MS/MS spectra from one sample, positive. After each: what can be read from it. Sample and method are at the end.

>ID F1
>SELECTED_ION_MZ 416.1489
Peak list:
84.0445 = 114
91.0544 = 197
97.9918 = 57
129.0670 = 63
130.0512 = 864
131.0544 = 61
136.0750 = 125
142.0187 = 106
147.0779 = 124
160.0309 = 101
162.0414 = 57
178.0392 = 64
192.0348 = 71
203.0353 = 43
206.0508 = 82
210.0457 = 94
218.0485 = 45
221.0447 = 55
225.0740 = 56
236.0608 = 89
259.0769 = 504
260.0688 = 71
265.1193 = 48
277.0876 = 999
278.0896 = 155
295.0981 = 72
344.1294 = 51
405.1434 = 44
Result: By mass alone: 130.0512 C5H8NO3+, 91.0544 C7H7+, 84.0445 C4H6NO+. Possible markers: 91.0544 (benzyl or tropylium). RT = 95 s

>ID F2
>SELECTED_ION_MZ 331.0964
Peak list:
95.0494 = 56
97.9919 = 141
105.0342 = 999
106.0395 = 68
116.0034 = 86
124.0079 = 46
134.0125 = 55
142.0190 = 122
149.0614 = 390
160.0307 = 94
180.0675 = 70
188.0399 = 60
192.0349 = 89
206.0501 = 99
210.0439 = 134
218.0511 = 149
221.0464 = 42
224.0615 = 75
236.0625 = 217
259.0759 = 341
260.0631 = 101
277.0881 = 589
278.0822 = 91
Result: Probably not a sample metabolite as such: calcium adduct ion, CaC12H21NO7+. RT = 98 s

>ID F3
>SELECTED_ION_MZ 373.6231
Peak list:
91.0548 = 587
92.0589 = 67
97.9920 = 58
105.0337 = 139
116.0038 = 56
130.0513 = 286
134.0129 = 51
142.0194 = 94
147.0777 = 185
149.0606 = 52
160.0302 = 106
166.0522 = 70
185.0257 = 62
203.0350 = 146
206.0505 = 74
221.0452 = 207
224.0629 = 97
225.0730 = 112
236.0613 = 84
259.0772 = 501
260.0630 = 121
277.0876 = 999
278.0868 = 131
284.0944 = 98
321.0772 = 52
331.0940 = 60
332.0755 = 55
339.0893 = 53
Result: By mass alone: 130.0513 C5H8NO3+, 91.0548 C7H7+. Possible markers: 91.0548 (benzyl or tropylium). RT = 99 s

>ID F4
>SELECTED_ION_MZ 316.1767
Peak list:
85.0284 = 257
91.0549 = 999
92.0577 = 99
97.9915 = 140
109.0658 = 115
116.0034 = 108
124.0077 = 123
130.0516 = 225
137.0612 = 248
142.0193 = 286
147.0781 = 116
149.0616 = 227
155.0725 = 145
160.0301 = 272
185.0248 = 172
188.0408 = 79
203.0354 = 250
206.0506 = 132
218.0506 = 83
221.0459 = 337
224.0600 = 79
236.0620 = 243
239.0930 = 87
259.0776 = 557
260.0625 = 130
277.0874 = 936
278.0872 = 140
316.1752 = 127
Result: Ion formula C15H26NO6+; adduct and structure open. This scan alone may not settle the call. Much of the strong signal is not assigned to this ion. RT = 104 s

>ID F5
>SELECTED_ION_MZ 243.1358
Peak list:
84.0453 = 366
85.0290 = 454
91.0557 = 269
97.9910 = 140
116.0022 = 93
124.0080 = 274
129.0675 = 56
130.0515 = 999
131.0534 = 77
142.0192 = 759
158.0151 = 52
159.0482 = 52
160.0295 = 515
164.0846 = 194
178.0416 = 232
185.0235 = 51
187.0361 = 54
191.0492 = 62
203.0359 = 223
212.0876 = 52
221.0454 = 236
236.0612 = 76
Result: Best ion formula, uncertain: C11H19N2O4+. Much of the strong signal is not assigned to this ion. RT = 106 s

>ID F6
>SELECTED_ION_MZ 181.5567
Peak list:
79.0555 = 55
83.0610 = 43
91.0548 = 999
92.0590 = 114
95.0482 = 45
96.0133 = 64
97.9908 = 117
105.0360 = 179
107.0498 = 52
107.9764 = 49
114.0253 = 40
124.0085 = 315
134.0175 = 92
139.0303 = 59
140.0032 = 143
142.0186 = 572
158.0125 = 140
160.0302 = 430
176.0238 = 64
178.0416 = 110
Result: Not annotated. RT = 107 s

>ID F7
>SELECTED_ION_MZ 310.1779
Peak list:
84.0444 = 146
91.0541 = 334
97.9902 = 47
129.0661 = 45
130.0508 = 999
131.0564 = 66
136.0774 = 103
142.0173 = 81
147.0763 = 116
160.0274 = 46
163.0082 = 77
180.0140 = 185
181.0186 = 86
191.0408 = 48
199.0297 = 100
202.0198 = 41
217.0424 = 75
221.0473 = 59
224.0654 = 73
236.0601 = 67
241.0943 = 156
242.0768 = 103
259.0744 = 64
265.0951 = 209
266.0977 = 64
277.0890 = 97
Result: By mass alone: 136.0774 C8H10NO+, 130.0508 C5H8NO3+, 84.0444 C4H6NO+. RT = 108 s

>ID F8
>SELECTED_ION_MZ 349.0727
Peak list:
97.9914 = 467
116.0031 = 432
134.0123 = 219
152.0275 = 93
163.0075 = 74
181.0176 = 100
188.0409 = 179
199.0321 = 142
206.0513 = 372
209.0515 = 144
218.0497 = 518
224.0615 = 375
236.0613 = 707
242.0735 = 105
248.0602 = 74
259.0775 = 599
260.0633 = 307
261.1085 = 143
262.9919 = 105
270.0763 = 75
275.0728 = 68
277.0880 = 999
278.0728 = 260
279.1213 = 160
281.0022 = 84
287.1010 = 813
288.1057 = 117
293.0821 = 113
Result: Candidate ion formulas, none certain: C12H17N2O8S+ (83% of fragment height). RT = 112 s

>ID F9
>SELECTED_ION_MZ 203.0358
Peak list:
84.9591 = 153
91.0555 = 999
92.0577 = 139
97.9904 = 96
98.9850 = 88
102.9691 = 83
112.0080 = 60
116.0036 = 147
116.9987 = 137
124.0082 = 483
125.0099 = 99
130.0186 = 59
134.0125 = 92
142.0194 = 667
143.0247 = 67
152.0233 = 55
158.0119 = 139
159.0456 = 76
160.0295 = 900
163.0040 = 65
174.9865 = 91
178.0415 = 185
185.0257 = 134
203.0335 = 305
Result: Best ion formula, uncertain: C11H7O4+. Much of the strong signal is not assigned to this ion. RT = 115 s

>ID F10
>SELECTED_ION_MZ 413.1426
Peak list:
84.0449 = 94 "C4H6NO+"
91.0549 = 212 "C7H7+"
97.9916 = 47
116.0021 = 44
124.0083 = 43
129.0680 = 52 "C5H9N2O2+"
130.0505 = 802 "C5H8NO3+"
136.0632 = 298 "C5H6N5+"
142.0171 = 101
147.0785 = 123 "C5H11N2O3+"
160.0298 = 135
162.0425 = 237 "C6H4N5O+"
178.0402 = 66
185.0244 = 47
192.0344 = 101
203.0379 = 66
206.0501 = 77
210.0455 = 103
221.0456 = 113 "C11H9O5+"
225.0718 = 48
236.0603 = 86
259.0769 = 558
260.0690 = 70 "C12H10N3O4+"
277.0879 = 999
278.0872 = 116
281.1021 = 118 "C10H13N6O4+"
295.0977 = 52 "C14H11N6O2+"
405.1441 = 52
Result: Ion formula C15H21N6O8+; adduct and structure open. Class: Purine nucleosides. RT = 117 s

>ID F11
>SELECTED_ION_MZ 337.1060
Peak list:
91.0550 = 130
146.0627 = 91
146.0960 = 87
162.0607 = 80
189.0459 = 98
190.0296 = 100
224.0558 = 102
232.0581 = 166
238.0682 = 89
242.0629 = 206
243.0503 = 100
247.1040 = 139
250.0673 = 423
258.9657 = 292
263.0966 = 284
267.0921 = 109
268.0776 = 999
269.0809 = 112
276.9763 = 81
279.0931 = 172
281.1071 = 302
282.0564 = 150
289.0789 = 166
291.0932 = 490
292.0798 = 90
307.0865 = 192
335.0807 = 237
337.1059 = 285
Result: Best ion formula, uncertain: C18H18NaO5+. Another ion of the same compound would help confirm this. Much of the strong signal is not assigned to this ion. RT = 118 s

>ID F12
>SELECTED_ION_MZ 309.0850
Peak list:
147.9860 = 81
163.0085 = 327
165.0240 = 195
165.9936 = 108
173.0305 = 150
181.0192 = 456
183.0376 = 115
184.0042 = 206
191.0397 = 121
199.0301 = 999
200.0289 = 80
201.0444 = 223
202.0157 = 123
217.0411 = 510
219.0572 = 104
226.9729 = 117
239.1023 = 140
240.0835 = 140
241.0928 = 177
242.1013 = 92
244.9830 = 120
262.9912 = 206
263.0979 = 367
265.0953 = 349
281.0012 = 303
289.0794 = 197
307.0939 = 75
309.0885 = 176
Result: Probably not a sample metabolite as such: calcium adduct ion, CaC14H21O3S+. RT = 120 s

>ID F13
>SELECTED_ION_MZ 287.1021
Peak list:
91.0552 = 200 "C7H7+ benzyl/tropylium"
98.9861 = 122
123.0531 = 300 "C4H8N2NaO+"
142.0204 = 121
147.9846 = 159
151.0480 = 428 "C5H8N2NaO2+"
152.0331 = 252 "C5H7NNaO3+"
159.0407 = 117 "C5H7N2O4+"
160.0302 = 154
163.0074 = 255
165.0265 = 117
165.9953 = 245
169.0605 = 138 "C5H10N2NaO3+"
181.0197 = 351
183.0341 = 159
184.0049 = 281
199.0286 = 805
200.0314 = 101
201.0445 = 165
202.0170 = 293
217.0398 = 361
218.0470 = 130 "C11H8NO4+ (loss of C2H8NNa)"
219.0558 = 134
221.0437 = 104
236.0617 = 103
242.0792 = 127 "C12H13NNaO3+ (loss of CH3NO)"
270.0771 = 209 "C13H13NNaO4+ (loss of NH3)"
287.1022 = 999 "C13H16N2NaO4+ (precursor)"
Result: [M+Na]+ of C13H16N2O4, probably Phenylacetylglutamine, NC(=O)CCC(NC(=O)Cc1ccccc1)C(=O)O. Class: Carboxylic acids and derivatives. RT = 122 s.
Ranked candidates for C13H16N2O4 [M+Na]+: Phenylacetylglutamine, NC(=O)CCC(NC(=O)Cc1ccccc1)C(=O)O, p=76% | none of these, p=24%

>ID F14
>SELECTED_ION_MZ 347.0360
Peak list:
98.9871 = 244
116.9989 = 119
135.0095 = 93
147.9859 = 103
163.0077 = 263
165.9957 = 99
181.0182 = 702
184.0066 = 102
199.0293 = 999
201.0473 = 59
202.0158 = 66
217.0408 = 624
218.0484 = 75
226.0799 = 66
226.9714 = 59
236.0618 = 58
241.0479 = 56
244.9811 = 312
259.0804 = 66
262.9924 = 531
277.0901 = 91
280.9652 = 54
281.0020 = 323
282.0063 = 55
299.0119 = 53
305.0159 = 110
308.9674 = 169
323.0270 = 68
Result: Likely metal adduct ion. RT = 126 s

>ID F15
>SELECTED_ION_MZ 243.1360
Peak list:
84.0454 = 324 "C4H6NO+"
98.9847 = 43
102.0901 = 67
129.0689 = 74
130.0510 = 999 "C5H8NO3+"
131.0523 = 50
147.0786 = 112 "C5H11N2O3+ (loss of C6H8O)"
147.9867 = 45
165.9935 = 40
181.0200 = 56
184.0026 = 40
199.0287 = 56
202.0171 = 47
217.0390 = 57
Result: Likely formula C11H18N2O4 ([M+H]+, ion C11H19N2O4+). This scan alone may not settle the call. RT = 128 s

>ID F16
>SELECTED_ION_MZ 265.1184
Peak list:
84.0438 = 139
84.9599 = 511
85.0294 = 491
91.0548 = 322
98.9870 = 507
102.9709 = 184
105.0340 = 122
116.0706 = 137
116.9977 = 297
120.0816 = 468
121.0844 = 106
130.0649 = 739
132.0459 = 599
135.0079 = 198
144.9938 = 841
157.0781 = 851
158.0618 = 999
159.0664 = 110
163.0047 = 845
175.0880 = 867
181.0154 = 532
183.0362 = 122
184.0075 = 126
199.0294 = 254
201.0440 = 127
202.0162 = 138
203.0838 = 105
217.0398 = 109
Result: By mass alone: 120.0816 C8H10N+, 116.0706 C5H10NO2+, 91.0548 C7H7+, 85.0294 C4H5O2+. Possible markers: 120.0816 (phenylalanine immonium), 91.0548 (benzyl or tropylium). RT = 132 s

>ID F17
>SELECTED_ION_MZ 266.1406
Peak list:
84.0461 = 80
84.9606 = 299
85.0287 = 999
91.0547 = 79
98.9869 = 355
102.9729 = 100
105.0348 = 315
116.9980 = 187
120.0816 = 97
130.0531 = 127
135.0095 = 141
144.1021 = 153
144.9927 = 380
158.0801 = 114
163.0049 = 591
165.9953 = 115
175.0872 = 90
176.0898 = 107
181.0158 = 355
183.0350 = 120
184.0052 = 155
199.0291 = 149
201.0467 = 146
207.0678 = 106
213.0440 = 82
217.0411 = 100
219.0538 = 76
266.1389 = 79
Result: Best ion formula, uncertain: C14H20NO4+. Much of the strong signal is not assigned to this ion. RT = 138 s

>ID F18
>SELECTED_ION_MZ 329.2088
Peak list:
85.0293 = 42 "C4H5O2+"
140.1079 = 64 "C8H14NO+"
144.1037 = 51 "C7H14NO2+"
149.0608 = 52 "C9H9O2+"
162.1145 = 134 "C7H16NO3+"
168.1037 = 999 "C9H14NO2+"
169.1069 = 84
181.0188 = 43
186.1142 = 73 "C9H16NO3+"
199.0307 = 53
217.0403 = 44
270.1345 = 53 "C13H20NO5+ (loss of C3H9N)"
329.2098 = 163 "C16H29N2O5+ (precursor)"
Result: Likely formula C16H28N2O5 ([M+H]+, ion C16H29N2O5+). RT = 140 s.
Ranked candidates for C16H28N2O5 [M+H]+: C[N+](C)(C)CC(CC(=O)[O-])OC(=O)CCC(=O)N1CCCCC1 (in silico), p=18% | none of these, p=82%

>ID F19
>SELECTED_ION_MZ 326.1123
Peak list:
140.1083 = 81 "C8H14NO+"
144.1029 = 53 "C7H14NO2+"
152.0725 = 108 "C8H10NO2+"
162.1143 = 139
163.0092 = 47
168.1037 = 999 "C9H14NO2+"
181.0194 = 119
186.1128 = 74
199.0296 = 150
217.0390 = 75
244.9813 = 41
262.9919 = 90
326.1138 = 87 "C15H17N3NaO4+ (precursor)"
Result: Likely formula C15H17N3O4 ([M+Na]+, ion C15H17N3NaO4+). Class: Carboxylic acids and derivatives. RT = 142 s.
Ranked candidates for C15H17N3O4 [M+Na]+: indol-3-ylacetylglutamine, NC(=O)CCC(NC(=O)Cc1c[nH]c2ccccc12)C(=O)O, p=35% | none of these, p=65%

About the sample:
Organism or sample type: Homo sapiens
Instrument: impact
Run details: clinical group: type 1 diabetes; material: Urine; method: C18 RP-UHPLC, positive mode, Bruker Maxis Impact
Study: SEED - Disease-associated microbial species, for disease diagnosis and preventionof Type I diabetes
